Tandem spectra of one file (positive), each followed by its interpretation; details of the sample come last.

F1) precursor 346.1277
109.1008 / 5 = C8H13+
136.0618 / 10
146.0599 / 3
155.1059 / 10 = C9H15O2+ (C9H5NO4 lost)
211.0642 / 3
254.0811 / 7 = C15H12NO3+ (C3H8O3 lost)
282.0763 / 52 = C16H12NO4+ (C2H8O2 lost)
283.0803 / 8
298.0701 / 6 = C16H12NO5+ (C2H8O lost)
299.0733 / 4
300.0851 / 100 = C16H14NO5+ (C2H6O lost)
301.0901 / 14
302.0895 / 2
344.2048 / 7
Interpretation: Ion C18H20NO6+, likely [M+H]+ of C18H19NO6; structure open. RT 224 s.

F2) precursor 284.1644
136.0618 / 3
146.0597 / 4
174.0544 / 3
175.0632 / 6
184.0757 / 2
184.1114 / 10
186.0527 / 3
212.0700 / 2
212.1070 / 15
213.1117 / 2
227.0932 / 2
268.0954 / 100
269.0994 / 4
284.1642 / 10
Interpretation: Tentative composition C18H22NO2+. Much of the strong signal is not assigned to this ion. RT 310 s.

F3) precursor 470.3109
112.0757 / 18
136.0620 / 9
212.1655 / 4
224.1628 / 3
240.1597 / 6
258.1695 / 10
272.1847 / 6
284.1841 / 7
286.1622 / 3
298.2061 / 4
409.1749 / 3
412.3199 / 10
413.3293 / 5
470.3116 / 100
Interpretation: Fragments with one fitting formula: 112.0757 C6H10NO+. No confident formula. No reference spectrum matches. RT 351 s.

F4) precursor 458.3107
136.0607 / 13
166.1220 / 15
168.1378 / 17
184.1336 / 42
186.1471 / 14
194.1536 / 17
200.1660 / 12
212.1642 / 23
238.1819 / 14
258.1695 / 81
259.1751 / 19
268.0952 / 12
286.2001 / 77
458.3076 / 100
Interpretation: Tentative formulas, best first: C24H44NO7+ (score 0.54, explains 71%). Under C24H44NO7+: peaks explained: 286.2001 C15H28NO4+, 258.1695 C13H24NO4+, 212.1642 C12H22NO2+, 194.1536 C12H20NO+, 184.1336 C10H18NO2+, 168.1378 C10H18NO+, 166.1220 C10H16NO+. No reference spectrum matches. RT 299 s.

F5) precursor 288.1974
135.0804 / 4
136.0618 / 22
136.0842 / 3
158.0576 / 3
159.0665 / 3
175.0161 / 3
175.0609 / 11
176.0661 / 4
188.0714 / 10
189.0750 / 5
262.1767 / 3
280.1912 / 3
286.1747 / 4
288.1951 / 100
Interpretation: Fragments with one fitting formula: 135.0804 C9H11O+. No confident formula. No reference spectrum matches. RT 349 s.

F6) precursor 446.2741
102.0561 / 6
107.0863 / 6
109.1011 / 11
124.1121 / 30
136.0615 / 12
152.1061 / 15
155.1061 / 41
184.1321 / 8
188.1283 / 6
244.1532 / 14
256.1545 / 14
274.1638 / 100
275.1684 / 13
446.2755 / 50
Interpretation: Fragments with one fitting formula: 124.1121 C8H14N+, 109.1011 C8H13+. No confident formula. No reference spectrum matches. RT 243 s.

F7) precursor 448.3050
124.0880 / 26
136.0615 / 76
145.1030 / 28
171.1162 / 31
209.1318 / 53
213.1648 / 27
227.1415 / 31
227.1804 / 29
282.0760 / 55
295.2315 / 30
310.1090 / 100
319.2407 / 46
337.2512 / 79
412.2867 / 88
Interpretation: The ion is C26H42NO5+. RT 278 s.

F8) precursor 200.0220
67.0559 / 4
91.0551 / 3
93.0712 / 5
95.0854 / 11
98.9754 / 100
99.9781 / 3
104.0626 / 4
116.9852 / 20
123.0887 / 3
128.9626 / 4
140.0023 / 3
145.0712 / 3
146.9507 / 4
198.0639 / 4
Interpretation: Likely inorganic or metal-containing ion. RT 225 s.

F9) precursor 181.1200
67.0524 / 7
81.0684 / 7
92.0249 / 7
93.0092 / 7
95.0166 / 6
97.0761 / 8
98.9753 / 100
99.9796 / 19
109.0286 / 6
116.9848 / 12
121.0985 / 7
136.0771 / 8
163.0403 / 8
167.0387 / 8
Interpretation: No confident formula. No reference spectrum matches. RT 296 s.

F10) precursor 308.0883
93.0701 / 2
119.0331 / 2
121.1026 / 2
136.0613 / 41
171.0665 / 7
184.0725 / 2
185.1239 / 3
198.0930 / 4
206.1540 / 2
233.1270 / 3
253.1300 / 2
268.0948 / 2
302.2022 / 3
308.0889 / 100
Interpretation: Tentative composition C16H15NNaO4+. A better scan would help confirm this. RT 302 s.

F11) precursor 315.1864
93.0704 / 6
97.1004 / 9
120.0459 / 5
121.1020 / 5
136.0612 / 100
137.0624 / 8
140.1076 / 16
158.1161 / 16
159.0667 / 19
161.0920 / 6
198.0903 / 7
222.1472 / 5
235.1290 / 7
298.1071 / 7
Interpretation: Fragments with one fitting formula: 97.1004 C7H13+, 93.0704 C7H9+. No confident formula. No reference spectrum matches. RT 275 s.

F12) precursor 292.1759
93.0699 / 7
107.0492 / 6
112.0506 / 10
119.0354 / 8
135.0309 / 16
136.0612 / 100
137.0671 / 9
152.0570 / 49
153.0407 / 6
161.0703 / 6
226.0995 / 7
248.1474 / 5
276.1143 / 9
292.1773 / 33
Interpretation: No confident formula. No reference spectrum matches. RT 237 s.

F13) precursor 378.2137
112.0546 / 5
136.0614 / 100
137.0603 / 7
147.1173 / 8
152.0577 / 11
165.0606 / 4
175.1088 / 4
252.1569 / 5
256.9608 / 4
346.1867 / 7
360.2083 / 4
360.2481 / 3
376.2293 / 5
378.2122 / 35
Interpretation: Fragments with one fitting formula: 147.1173 C11H15+, 137.0603 C8H9O2+. No confident formula. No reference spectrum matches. RT 249 s.

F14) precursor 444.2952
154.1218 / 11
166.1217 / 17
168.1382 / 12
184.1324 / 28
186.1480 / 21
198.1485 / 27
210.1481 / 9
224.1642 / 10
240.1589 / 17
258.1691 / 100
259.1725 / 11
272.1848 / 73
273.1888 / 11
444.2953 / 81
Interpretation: Tentative formulas, best first: C23H42NO7+ (score 0.61, explains 89%). Under C23H42NO7+: fragment formulas: 272.1848 C14H26NO4+, 258.1691 C13H24NO4+, 240.1589 C13H22NO3+, 224.1642 C13H22NO2+, 210.1481 C12H20NO2+, 198.1485 C11H20NO2+, 186.1480 C10H20NO2+, 184.1324 C10H18NO2+, 168.1382 C10H18NO+, 166.1217 C10H16NO+, 154.1218 C9H16NO+. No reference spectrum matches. RT 333 s.

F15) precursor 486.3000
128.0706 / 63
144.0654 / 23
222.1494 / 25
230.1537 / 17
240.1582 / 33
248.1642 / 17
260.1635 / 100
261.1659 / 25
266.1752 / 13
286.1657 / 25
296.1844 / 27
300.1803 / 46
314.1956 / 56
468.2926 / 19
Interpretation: Fragments with one fitting formula: 144.0654 C6H10NO3+, 128.0706 C6H10NO2+. No confident formula. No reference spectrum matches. RT 309 s.

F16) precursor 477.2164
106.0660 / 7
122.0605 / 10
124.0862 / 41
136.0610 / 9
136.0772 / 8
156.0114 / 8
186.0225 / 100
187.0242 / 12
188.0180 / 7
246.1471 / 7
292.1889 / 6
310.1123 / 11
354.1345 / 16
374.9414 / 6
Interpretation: Fragments with one fitting formula: 124.0862 C6H10N3+, 122.0605 C7H8NO+. No confident formula. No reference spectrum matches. RT 291 s.

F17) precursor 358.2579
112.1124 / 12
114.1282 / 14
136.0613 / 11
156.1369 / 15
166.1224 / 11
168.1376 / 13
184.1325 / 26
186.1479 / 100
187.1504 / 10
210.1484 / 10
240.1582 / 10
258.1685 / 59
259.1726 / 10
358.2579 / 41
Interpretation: Tentative formulas, best first: C19H36NO5+ (score 0.54, explains 65%). Under C19H36NO5+: peaks explained: 258.1685 C13H24NO4+, 240.1582 C13H22NO3+, 210.1484 C12H20NO2+, 186.1479 C10H20NO2+, 184.1325 C10H18NO2+, 168.1376 C10H18NO+, 166.1224 C10H16NO+, 114.1282 C7H16N+, 112.1124 C7H14N+. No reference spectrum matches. RT 329 s.

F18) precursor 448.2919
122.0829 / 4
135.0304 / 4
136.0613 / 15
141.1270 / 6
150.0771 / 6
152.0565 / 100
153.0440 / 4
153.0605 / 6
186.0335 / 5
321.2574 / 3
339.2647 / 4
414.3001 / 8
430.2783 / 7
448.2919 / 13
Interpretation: No confident formula. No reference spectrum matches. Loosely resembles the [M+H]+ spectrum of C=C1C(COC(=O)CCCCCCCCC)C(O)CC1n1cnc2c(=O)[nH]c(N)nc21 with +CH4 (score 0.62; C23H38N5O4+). RT 320 s.

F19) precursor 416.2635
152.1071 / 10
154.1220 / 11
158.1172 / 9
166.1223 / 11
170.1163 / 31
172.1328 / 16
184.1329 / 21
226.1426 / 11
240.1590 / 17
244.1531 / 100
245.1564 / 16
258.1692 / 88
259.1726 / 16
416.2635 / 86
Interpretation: Tentative formulas, best first: C21H38NO7+ (score 0.75, explains 90%). Under C21H38NO7+: peaks explained: 258.1692 C13H24NO4+, 244.1531 C12H22NO4+, 240.1590 C13H22NO3+, 226.1426 C12H20NO3+, 184.1329 C10H18NO2+, 172.1328 C9H18NO2+, 170.1163 C9H16NO2+, 166.1223 C10H16NO+, 158.1172 C8H16NO2+, 154.1220 C9H16NO+, 152.1071 C9H14NO+. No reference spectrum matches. RT 268 s.

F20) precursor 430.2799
107.0875 / 8
109.1010 / 11 = C8H13+
123.1155 / 12
136.0614 / 100 = C5H6N5+
152.1075 / 10 = C9H14NO+
154.1218 / 7 = C9H16NO+
155.1070 / 8 = C9H15O2+
184.1340 / 20
186.0322 / 28
244.1643 / 8 = C11H22N3O3+ (C12H14N2 lost)
258.1674 / 20
262.1412 / 14 = C13H18N4O2+•
272.1847 / 10 = C15H22N5+ (C8H14O3 lost)
430.2819 / 38 = C23H36N5O3+ (precursor)
Interpretation: Tentative composition C23H36N5O3+. A better scan would help confirm this. RT 315 s.

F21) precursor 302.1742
152.0570 / 17
159.0682 / 22 = C10H9NO+•
160.0741 / 11
172.0741 / 33
179.0028 / 13
184.0735 / 19
185.0809 / 7
201.0771 / 10 = C12H11NO2+•
202.0851 / 100 = C12H12NO2+ (C6H12O lost)
203.0876 / 13
256.1713 / 10
284.0951 / 6
284.1634 / 11 = C18H22NO2+ (H2O lost)
302.1737 / 18 = C18H24NO3+ (precursor)
Interpretation: The ion is C18H24NO3+. A better scan would help confirm this. RT 240 s.

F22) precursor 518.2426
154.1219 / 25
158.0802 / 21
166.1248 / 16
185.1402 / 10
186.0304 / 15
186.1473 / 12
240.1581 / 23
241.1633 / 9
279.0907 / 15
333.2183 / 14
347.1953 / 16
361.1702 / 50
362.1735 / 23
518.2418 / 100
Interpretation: No confident formula. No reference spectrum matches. RT 297 s.

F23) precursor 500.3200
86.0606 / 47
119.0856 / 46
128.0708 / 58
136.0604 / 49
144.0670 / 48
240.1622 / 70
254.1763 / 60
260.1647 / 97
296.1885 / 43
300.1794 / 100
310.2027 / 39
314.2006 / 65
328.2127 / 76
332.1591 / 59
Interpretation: Fragments with one fitting formula: 128.0708 C6H10NO2+, 119.0856 C9H11+, 86.0606 C4H8NO+. No confident formula. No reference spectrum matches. RT 352 s.

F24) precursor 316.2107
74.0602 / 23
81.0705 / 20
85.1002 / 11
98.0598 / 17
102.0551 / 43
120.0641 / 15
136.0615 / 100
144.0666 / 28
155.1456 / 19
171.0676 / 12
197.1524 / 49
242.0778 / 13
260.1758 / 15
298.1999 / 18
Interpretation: The ion is C16H30NO5+. RT 312 s.

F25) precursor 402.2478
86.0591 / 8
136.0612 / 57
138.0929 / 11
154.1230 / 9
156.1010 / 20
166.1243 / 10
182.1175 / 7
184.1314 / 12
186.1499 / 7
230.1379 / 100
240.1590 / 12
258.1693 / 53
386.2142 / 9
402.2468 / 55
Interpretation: Fragments with one fitting formula: 154.1230 C9H16NO+, 86.0591 C4H8NO+. No confident formula. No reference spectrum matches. RT 253 s.

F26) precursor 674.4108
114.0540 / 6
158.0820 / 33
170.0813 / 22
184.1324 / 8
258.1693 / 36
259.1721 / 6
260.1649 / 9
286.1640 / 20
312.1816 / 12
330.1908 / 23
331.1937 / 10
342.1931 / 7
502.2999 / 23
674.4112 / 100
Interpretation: Fragments with one fitting formula: 170.0813 C8H12NO3+, 114.0540 C5H8NO2+. No confident formula. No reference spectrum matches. RT 354 s.

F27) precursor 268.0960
91.0531 / 3 = C7H7+ (C9H7NO3 lost)
93.0700 / 6 = C7H9+ (C9H5NO3 lost)
95.0837 / 3
123.0799 / 3
136.0607 / 37
137.0617 / 3
145.1110 / 6
182.0981 / 4
184.1116 / 58 = C13H14N+ (C3O3 lost)
196.1113 / 6 = C14H14N+ (C2O3 lost)
212.1060 / 37 = C14H14NO+ (C2O2 lost)
213.1103 / 8
216.1213 / 4
268.0964 / 100 = C16H14NO3+ (precursor)
Interpretation: Tentative composition C16H14NO3+. RT 300 s.
Structure candidates for C16H15NO4 [M+H-H2O]+, most likely first: 0.30 Coumarin 343, O=C(O)c1cc2cc3c4c(c2oc1=O)CCCN4CCC3 | 0.70 none of these

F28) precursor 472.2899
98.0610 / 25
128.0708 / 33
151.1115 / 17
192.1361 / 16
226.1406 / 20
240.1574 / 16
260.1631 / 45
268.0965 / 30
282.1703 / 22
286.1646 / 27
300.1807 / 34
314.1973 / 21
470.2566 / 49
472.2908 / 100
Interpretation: Fragments with one fitting formula: 151.1115 C10H15O+, 128.0708 C6H10NO2+. No confident formula. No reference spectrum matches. RT 301 s.

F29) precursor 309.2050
81.0695 / 9 = C6H9+
83.0518 / 8
109.1007 / 10 = C8H13+
121.1038 / 12
136.0635 / 13
147.1138 / 9
153.0551 / 17 = C8H9O3+ (C10H20O lost)
181.1252 / 10
191.1064 / 19 = C12H15O2+ (C6H14O2 lost)
209.1171 / 100 = C12H17O3+ (C6H12O lost)
237.1128 / 20 = C13H17O4+ (C5H12 lost)
255.1258 / 8
266.0782 / 13
309.2033 / 12 = C18H29O4+ (precursor)
Interpretation: Tentative composition C18H29O4+. RT 325 s.

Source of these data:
Species: Pseudomonas aeruginosa
Mass spectrometer: impact
Run details: time: 72 h; medium: Soothill artificial sputum medium; setting: static 24-well plate, 37 C; strain: PAO1; porcine gastric mucin % w/v: 0.5
Dataset: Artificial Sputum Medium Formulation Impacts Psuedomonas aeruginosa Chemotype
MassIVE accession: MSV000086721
